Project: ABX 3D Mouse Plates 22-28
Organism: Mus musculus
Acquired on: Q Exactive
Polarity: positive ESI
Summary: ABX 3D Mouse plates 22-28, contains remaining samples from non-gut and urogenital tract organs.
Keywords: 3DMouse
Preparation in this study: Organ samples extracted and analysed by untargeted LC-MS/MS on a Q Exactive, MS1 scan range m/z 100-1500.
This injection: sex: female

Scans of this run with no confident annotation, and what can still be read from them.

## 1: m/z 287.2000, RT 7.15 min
- '81.070': 7 = C6H9+
- '91.054': 6 = C7H7+
- '93.070': 6 = C7H9+
- '95.085': 7 = C7H11+
- '105.070': 8 = C8H9+
- '106.909': 6
- '117.070': 14 = C9H9+
- '119.086': 6 = C9H11+
- '127.053': 6 = C10H7+
- '131.086': 8 = C10H11+
- '145.101': 13 = C11H13+
- '159.117': 7 = C12H15+
- '171.116': 6
- '227.179': 11 = C17H23+
- '228.066': 7
- '248.867': 7
- '258.276': 6
- '287.200': 100 = C19H27O2+ precursor
Annotation: Likely formula C19H26O2 ([M+H]+, ion C19H27O2+).

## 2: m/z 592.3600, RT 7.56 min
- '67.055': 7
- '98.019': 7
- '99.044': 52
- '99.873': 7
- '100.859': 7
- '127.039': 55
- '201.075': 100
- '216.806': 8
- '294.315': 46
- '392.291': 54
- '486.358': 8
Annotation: Fragments with one fitting formula: 127.039 C6H7O3+, 99.044 C5H7O2+, 67.055 C5H7+.

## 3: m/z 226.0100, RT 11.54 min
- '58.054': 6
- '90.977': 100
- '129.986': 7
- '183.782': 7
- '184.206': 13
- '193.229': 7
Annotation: Likely inorganic or metal-containing ion.
